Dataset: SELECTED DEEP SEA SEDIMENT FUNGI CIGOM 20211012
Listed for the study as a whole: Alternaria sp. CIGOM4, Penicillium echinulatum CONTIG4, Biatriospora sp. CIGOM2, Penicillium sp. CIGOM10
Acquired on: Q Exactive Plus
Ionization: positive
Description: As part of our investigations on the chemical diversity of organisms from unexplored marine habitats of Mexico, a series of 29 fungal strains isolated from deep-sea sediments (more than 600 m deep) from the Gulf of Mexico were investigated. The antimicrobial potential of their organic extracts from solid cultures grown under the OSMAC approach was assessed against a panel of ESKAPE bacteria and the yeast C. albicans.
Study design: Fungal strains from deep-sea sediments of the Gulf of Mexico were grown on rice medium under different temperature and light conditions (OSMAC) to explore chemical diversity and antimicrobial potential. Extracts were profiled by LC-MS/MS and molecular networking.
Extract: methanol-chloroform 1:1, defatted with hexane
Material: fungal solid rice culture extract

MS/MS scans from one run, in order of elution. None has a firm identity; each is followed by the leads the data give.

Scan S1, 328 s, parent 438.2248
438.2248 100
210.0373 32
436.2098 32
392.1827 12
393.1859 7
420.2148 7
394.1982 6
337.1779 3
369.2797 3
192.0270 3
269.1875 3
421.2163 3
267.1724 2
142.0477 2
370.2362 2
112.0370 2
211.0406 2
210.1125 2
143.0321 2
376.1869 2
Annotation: Ion C24H33NNaO5+, likely [M+Na]+ of C24H33NO5; structure open. Confidence 0.85.
Fragment ions: m/z 438.2248 C24H33NNaO5+ (precursor); m/z 420.2148 C24H31NNaO4+ (loss of H2O); m/z 394.1982 C22H29NNaO4+ (loss of C2H4O); m/z 392.1827 C22H27NNaO4+ (loss of C2H6O); m/z 337.1779 C20H26NaO3+; m/z 269.1875 C17H26NaO+; m/z 267.1724 C17H24NaO+; m/z 210.1125 C11H16NO3+; m/z 210.0373 C7H9NNaO5+; m/z 192.0270 C7H7NNaO4+; m/z 143.0321 C4H8NaO4+; m/z 142.0477 C4H9NNaO3+; m/z 112.0370 C3H7NNaO2+

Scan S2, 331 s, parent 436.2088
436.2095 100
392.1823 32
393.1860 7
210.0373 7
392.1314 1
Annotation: Ion C24H31NNaO5+, likely [M+Na]+ of C24H31NO5; structure open. Confidence 0.84.
Fragment ions: m/z 436.2095 C24H31NNaO5+ (precursor); m/z 392.1823 C22H27NNaO4+ (loss of C2H4O); m/z 210.0373 C7H9NNaO5+

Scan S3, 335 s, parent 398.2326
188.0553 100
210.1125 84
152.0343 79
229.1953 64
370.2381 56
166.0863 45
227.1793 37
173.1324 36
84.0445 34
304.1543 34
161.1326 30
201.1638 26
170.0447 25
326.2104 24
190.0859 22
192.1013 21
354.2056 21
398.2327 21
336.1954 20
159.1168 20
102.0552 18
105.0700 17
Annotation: Ion C24H32NO4+, likely [M+H]+ of C24H31NO4; structure open. Confidence 0.87.
Fragment ions: m/z 398.2327 C24H32NO4+ (precursor); m/z 370.2381 C23H32NO3+ (loss of CO); m/z 354.2056 C22H28NO3+ (loss of C2H4O); m/z 336.1954 C22H26NO2+ (loss of C2H6O2); m/z 304.1543 C17H22NO4+ (loss of C7H10); m/z 229.1953 C17H25+; m/z 227.1793 C17H23+; m/z 210.1125 C11H16NO3+; m/z 201.1638 C15H21+; m/z 192.1013 C11H14NO2+; m/z 190.0859 C11H12NO2+; m/z 173.1324 C13H17+; m/z 170.0447 C7H8NO4+; m/z 166.0863 C9H12NO2+; m/z 152.0343 C7H6NO3+; m/z 105.0700 C8H9+; m/z 102.0552 C4H8NO2+; m/z 84.0445 C4H6NO+
Candidates for C24H31NO4 [M+H]+, with the chance of each: Altercrasin E, CC=CC1C=C2C=CC3CC(C)CCC3C2(C)C(=O)C12C(=O)NC(C(C)O)C2=O 15%; CC=CC=CC1C=CC2CC(C)C=CC2C1(C)C(O)=C1C(=O)NC(C(C)O)C1=O (in silico) 10%; none of these 75%

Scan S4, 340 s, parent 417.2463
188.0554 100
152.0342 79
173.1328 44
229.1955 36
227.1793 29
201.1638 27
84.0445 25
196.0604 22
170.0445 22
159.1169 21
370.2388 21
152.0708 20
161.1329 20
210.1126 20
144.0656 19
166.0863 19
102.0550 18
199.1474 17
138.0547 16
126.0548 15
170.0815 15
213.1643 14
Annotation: Tentative composition C24H34NO5+. What was isolated is the M+1 isotope of that ion. Confidence 0.73.

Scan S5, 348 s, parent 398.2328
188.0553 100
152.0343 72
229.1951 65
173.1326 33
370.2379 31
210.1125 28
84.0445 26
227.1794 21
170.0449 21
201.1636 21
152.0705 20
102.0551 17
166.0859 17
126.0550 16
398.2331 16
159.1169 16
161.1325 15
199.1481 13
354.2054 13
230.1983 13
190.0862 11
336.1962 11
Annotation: Ion C24H32NO4+, likely [M+H]+ of C24H31NO4; structure open. Class: Pyrrolines. Confidence 0.90.
Fragment ions: m/z 398.2331 C24H32NO4+ (precursor); m/z 370.2379 C23H32NO3+ (loss of CO); m/z 354.2054 C22H28NO3+ (loss of C2H4O); m/z 336.1962 C22H26NO2+ (loss of C2H6O2); m/z 229.1951 C17H25+; m/z 227.1794 C17H23+; m/z 210.1125 C11H16NO3+; m/z 201.1636 C15H21+; m/z 199.1481 C15H19+; m/z 190.0862 C11H12NO2+; m/z 173.1326 C13H17+; m/z 170.0449 C7H8NO4+; m/z 166.0859 C9H12NO2+; m/z 152.0705 C8H10NO2+; m/z 152.0343 C7H6NO3+; m/z 126.0550 C6H8NO2+; m/z 102.0551 C4H8NO2+; m/z 84.0445 C4H6NO+
Candidates for C24H31NO4 [M+H]+, with the chance of each: Altercrasin E, CC=CC1C=C2C=CC3CC(C)CCC3C2(C)C(=O)C12C(=O)NC(C(C)O)C2=O 15%; CC=CC=CC1C=CC2CC(C)C=CC2C1(C)C(O)=C1C(=O)NC(C(C)O)C1=O (in silico) 10%; none of these 75%

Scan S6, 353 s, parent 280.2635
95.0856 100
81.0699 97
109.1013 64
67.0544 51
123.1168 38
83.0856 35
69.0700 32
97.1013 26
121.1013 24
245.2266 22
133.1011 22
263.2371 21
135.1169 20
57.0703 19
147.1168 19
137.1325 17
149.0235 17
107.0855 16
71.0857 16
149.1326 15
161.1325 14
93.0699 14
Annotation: Ion formula C18H34NO+; adduct and structure open. Class: Fatty Acyls. Confidence 1.00.
Fragment ions: m/z 263.2371 C18H31O+ (loss of NH3); m/z 245.2266 C18H29+ (loss of H2O + NH3); m/z 149.1326 C11H17+; m/z 147.1168 C11H15+; m/z 137.1325 C10H17+; m/z 135.1169 C10H15+; m/z 133.1011 C10H13+; m/z 123.1168 C9H15+; m/z 121.1013 C9H13+; m/z 109.1013 C8H13+; m/z 107.0855 C8H11+; m/z 97.1013 C7H13+; m/z 95.0856 C7H11+; m/z 93.0699 C7H9+; m/z 83.0856 C6H11+; m/z 81.0699 C6H9+; m/z 71.0857 C5H11+; m/z 69.0700 C5H9+; m/z 67.0544 C5H7+; m/z 57.0703 C4H9+

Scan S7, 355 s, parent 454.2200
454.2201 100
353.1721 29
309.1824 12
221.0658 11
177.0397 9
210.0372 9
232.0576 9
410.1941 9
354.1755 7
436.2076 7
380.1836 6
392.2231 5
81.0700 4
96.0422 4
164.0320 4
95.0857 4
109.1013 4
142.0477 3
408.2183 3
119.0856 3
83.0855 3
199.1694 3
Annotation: Tentative composition C24H33NNaO6+. Confidence 0.78.
Fragment ions: m/z 454.2201 C24H33NNaO6+ (precursor); m/z 410.1941 C22H29NNaO5+ (loss of C2H4O); m/z 380.1836 C21H27NNaO4+ (loss of C3H6O2); m/z 353.1721 C20H26NaO4+; m/z 309.1824 C19H26NaO2+; m/z 232.0576 C10H11NNaO4+; m/z 221.0658 C9H12NNaO4+•; m/z 210.0372 C7H9NNaO5+; m/z 199.1694 C12H23O2+; m/z 177.0397 C6H9O6+; m/z 164.0320 C6H7NNaO3+; m/z 142.0477 C4H9NNaO3+; m/z 119.0856 C9H11+; m/z 109.1013 C8H13+; m/z 96.0422 C3H7NNaO+; m/z 95.0857 C7H11+; m/z 83.0855 C6H11+; m/z 81.0700 C6H9+
Candidates for C24H33NO6 [M+Na]+, with the chance of each: C=C1C(C)CCCC1(C)CCC(C)=CCC1=C(O)C(NC(CO)C(=O)O)=CC(=O)C1=O 6%; CC(=CCC1=C(O)C(NC(CO)C(=O)O)=CC(=O)C1=O)CCC1(C)CCC=C(C)C1C 5%; none of these 89%

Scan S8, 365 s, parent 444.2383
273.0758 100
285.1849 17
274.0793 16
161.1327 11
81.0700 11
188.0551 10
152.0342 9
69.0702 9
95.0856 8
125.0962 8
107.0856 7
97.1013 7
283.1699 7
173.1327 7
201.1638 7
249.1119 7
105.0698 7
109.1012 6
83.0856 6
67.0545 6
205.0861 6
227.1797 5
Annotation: Tentative composition C25H34NO6+. Confidence 0.61.
Fragment ions: m/z 285.1849 C19H25O2+; m/z 283.1699 C19H23O2+; m/z 273.0758 C15H13O5+; m/z 249.1119 C14H17O4+; m/z 227.1797 C17H23+; m/z 205.0861 C12H13O3+; m/z 201.1638 C15H21+; m/z 188.0551 C7H10NO5+; m/z 173.1327 C13H17+; m/z 152.0342 C7H6NO3+; m/z 125.0962 C8H13O+; m/z 109.1012 C8H13+; m/z 107.0856 C8H11+; m/z 105.0698 C8H9+; m/z 97.1013 C7H13+; m/z 95.0856 C7H11+; m/z 83.0856 C6H11+; m/z 81.0700 C6H9+; m/z 69.0702 C5H9+; m/z 67.0545 C5H7+

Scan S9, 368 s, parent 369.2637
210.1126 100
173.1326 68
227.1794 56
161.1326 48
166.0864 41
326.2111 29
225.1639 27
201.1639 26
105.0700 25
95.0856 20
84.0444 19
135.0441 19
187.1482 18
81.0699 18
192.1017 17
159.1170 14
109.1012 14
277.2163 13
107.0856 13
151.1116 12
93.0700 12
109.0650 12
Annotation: Ion C21H37O5+, likely [M+H]+ of C21H36O5; structure open. Confidence 0.81.
Fragment ions: m/z 277.2163 C18H29O2+ (loss of C3H8O3); m/z 201.1639 C15H21+; m/z 187.1482 C14H19+; m/z 173.1326 C13H17+; m/z 151.1116 C10H15O+; m/z 135.0441 C8H7O2+; m/z 109.1012 C8H13+; m/z 109.0650 C7H9O+; m/z 107.0856 C8H11+; m/z 105.0700 C8H9+; m/z 95.0856 C7H11+; m/z 93.0700 C7H9+; m/z 81.0699 C6H9+

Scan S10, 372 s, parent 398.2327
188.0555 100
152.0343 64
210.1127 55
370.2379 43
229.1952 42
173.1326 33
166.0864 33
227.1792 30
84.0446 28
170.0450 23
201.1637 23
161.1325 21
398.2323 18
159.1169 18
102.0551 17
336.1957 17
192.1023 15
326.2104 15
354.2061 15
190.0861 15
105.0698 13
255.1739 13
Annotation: Ion C24H32NO4+, likely [M+H]+ of C24H31NO4; structure open. Class: Pyrrolines. Confidence 0.89.
Fragment ions: m/z 398.2323 C24H32NO4+ (precursor); m/z 370.2379 C23H32NO3+ (loss of CO); m/z 354.2061 C22H28NO3+ (loss of C2H4O); m/z 336.1957 C22H26NO2+ (loss of C2H6O2); m/z 255.1739 C18H23O+; m/z 229.1952 C17H25+; m/z 227.1792 C17H23+; m/z 210.1127 C11H16NO3+; m/z 201.1637 C15H21+; m/z 192.1023 C11H14NO2+; m/z 190.0861 C11H12NO2+; m/z 173.1326 C13H17+; m/z 170.0450 C7H8NO4+; m/z 166.0864 C9H12NO2+; m/z 152.0343 C7H6NO3+; m/z 105.0698 C8H9+; m/z 102.0551 C4H8NO2+; m/z 84.0446 C4H6NO+
Candidates for C24H31NO4 [M+H]+, with the chance of each: Altercrasin E, CC=CC1C=C2C=CC3CC(C)CCC3C2(C)C(=O)C12C(=O)NC(C(C)O)C2=O 15%; CC=CC=CC1C=CC2CC(C)C=CC2C1(C)C(O)=C1C(=O)NC(C(C)O)C1=O (in silico) 10%; none of these 75%

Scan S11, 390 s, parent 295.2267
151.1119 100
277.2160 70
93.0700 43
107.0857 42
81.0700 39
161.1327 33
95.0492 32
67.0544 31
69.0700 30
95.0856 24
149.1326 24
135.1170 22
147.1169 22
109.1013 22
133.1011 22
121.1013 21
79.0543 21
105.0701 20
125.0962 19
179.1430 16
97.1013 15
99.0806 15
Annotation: Ion C18H31O3+, likely [M+H]+ of C18H30O3; structure open. Class: Fatty Acyls. Confidence 0.99.
Fragment ions: m/z 277.2160 C18H29O2+ (loss of H2O); m/z 179.1430 C12H19O+; m/z 151.1119 C10H15O+; m/z 149.1326 C11H17+; m/z 147.1169 C11H15+; m/z 135.1170 C10H15+; m/z 133.1011 C10H13+; m/z 125.0962 C8H13O+; m/z 121.1013 C9H13+; m/z 109.1013 C8H13+; m/z 107.0857 C8H11+; m/z 105.0701 C8H9+; m/z 99.0806 C6H11O+; m/z 97.1013 C7H13+; m/z 95.0856 C7H11+; m/z 95.0492 C6H7O+; m/z 93.0700 C7H9+; m/z 81.0700 C6H9+; m/z 79.0543 C6H7+; m/z 69.0700 C5H9+; m/z 67.0544 C5H7+

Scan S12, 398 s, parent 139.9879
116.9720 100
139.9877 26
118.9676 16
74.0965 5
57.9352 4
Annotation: Reads as inorganic or metal-containing ion. Confidence 0.80.

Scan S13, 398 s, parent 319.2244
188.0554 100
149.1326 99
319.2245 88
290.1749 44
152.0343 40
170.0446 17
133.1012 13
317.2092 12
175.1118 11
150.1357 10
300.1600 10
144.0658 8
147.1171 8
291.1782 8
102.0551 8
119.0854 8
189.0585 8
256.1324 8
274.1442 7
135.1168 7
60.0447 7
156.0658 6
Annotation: Ion formula C18H32NaO3+; adduct and structure open. This ion alone may not settle the call.

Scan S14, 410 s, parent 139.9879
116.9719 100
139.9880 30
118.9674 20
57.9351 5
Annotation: Reads as inorganic or metal-containing ion. Confidence 0.80.

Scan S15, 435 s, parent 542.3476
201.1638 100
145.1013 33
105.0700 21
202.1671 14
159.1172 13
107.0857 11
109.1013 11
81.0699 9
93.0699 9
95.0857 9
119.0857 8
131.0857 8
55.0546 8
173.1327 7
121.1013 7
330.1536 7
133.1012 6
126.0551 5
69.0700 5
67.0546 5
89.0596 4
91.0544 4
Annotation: Ion C32H48NO6+, likely [M+NH4]+ of C32H44O6; structure open. Confidence 0.84.
Fragment ions: m/z 201.1638 C15H21+; m/z 173.1327 C13H17+; m/z 145.1013 C11H13+; m/z 133.1012 C10H13+; m/z 131.0857 C10H11+; m/z 121.1013 C9H13+; m/z 119.0857 C9H11+; m/z 109.1013 C8H13+; m/z 107.0857 C8H11+; m/z 105.0700 C8H9+; m/z 95.0857 C7H11+; m/z 93.0699 C7H9+; m/z 91.0544 C7H7+; m/z 81.0699 C6H9+; m/z 69.0700 C5H9+; m/z 67.0546 C5H7+; m/z 55.0546 C4H7+

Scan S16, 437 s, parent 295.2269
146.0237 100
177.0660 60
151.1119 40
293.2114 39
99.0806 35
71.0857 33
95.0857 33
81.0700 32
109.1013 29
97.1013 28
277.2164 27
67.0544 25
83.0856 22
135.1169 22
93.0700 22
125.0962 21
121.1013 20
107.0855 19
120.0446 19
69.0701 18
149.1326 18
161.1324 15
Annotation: Ion formula C18H31O3+; adduct and structure open. Confidence 1.00.
Fragment ions: m/z 277.2164 C18H29O2+ (loss of H2O); m/z 151.1119 C10H15O+; m/z 149.1326 C11H17+; m/z 135.1169 C10H15+; m/z 125.0962 C8H13O+; m/z 121.1013 C9H13+; m/z 109.1013 C8H13+; m/z 107.0855 C8H11+; m/z 99.0806 C6H11O+; m/z 97.1013 C7H13+; m/z 95.0857 C7H11+; m/z 93.0700 C7H9+; m/z 83.0856 C6H11+; m/z 81.0700 C6H9+; m/z 71.0857 C5H11+; m/z 69.0701 C5H9+; m/z 67.0544 C5H7+

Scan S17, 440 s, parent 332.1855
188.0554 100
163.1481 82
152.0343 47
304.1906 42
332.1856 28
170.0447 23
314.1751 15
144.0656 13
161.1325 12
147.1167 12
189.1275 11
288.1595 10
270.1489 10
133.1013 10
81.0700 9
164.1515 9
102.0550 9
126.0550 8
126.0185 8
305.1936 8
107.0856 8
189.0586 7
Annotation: Ion formula C19H26NO4+; adduct and structure open. Confidence 1.00.
Fragment ions: m/z 332.1856 C19H26NO4+ (precursor); m/z 314.1751 C19H24NO3+ (loss of H2O); m/z 304.1906 C18H26NO3+ (loss of CO); m/z 288.1595 C17H22NO3+ (loss of C2H4O); m/z 270.1489 C17H20NO2+ (loss of C2H6O2); m/z 189.1275 C13H17O+; m/z 170.0447 C7H8NO4+; m/z 163.1481 C12H19+; m/z 152.0343 C7H6NO3+; m/z 147.1167 C11H15+; m/z 144.0656 C6H10NO3+; m/z 133.1013 C10H13+; m/z 126.0550 C6H8NO2+; m/z 126.0185 C5H4NO3+; m/z 107.0856 C8H11+; m/z 102.0550 C4H8NO2+; m/z 81.0700 C6H9+

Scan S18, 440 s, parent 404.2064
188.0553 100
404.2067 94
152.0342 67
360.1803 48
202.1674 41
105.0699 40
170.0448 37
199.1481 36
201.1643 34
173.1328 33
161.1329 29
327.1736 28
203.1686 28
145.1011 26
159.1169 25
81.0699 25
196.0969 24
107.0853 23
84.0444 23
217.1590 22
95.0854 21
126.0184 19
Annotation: Formula candidates: C22H30NO6+ 0.62. If C22H30NO6+: fragments: 360.1803 C20H26NO5+, 217.1590 C15H21O+, 201.1643 C15H21+, 199.1481 C15H19+, 196.0969 C10H14NO3+, 188.0553 C7H10NO5+, 173.1328 C13H17+, 170.0448 C7H8NO4+, 152.0342 C7H6NO3+, 145.1011 C11H13+, 107.0853 C8H11+, 105.0699 C8H9+, 95.0854 C7H11+, 81.0699 C6H9+. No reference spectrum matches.

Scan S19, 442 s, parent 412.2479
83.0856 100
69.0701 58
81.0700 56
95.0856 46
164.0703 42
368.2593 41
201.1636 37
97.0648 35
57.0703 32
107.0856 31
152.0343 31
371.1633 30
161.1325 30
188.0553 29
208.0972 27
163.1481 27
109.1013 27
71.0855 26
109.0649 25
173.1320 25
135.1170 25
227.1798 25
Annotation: Tentative composition C25H34NO4+. Confidence 0.57.
Fragment ions: m/z 368.2593 C24H34NO2+ (loss of CO2); m/z 227.1798 C17H23+; m/z 208.0972 C11H14NO3+; m/z 201.1636 C15H21+; m/z 173.1320 C13H17+; m/z 164.0703 C9H10NO2+; m/z 163.1481 C12H19+; m/z 152.0343 C7H6NO3+; m/z 135.1170 C10H15+; m/z 109.1013 C8H13+; m/z 109.0649 C7H9O+; m/z 107.0856 C8H11+; m/z 97.0648 C6H9O+; m/z 95.0856 C7H11+; m/z 83.0856 C6H11+; m/z 81.0700 C6H9+; m/z 71.0855 C5H11+; m/z 69.0701 C5H9+; m/z 57.0703 C4H9+

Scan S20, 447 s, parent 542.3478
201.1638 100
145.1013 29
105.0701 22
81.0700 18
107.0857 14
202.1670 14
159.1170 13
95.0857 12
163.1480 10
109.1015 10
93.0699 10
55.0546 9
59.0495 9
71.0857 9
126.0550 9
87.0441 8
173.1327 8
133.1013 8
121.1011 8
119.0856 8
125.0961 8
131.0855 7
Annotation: Ion C32H48NO6+, likely [M+NH4]+ of C32H44O6; structure open. Confidence 0.83.
Fragment ions: m/z 201.1638 C15H21+; m/z 173.1327 C13H17+; m/z 163.1480 C12H19+; m/z 145.1013 C11H13+; m/z 133.1013 C10H13+; m/z 131.0855 C10H11+; m/z 125.0961 C8H13O+; m/z 121.1011 C9H13+; m/z 119.0856 C9H11+; m/z 109.1015 C8H13+; m/z 107.0857 C8H11+; m/z 105.0701 C8H9+; m/z 95.0857 C7H11+; m/z 93.0699 C7H9+; m/z 87.0441 C4H7O2+; m/z 81.0700 C6H9+; m/z 71.0857 C5H11+; m/z 59.0495 C3H7O+; m/z 55.0546 C4H7+

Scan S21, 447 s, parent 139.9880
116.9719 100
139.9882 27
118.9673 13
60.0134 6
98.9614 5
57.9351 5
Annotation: Reads as inorganic or metal-containing ion. Confidence 0.80.

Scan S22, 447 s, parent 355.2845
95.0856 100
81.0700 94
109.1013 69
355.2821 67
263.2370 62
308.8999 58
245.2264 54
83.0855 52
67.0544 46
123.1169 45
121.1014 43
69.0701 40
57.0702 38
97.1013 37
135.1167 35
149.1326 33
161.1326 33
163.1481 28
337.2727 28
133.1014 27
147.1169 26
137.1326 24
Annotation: Small ions: 163.1481 C12H19+, 149.1326 C11H17+, 147.1169 C11H15+, 137.1326 C10H17+, 135.1167 C10H15+, 133.1014 C10H13+, 123.1169 C9H15+, 121.1014 C9H13+, 109.1013 C8H13+, 97.1013 C7H13+, 95.0856 C7H11+, 83.0855 C6H11+, 81.0700 C6H9+, 69.0701 C5H9+, 67.0544 C5H7+, 57.0702 C4H9+. No confident formula. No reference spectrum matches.
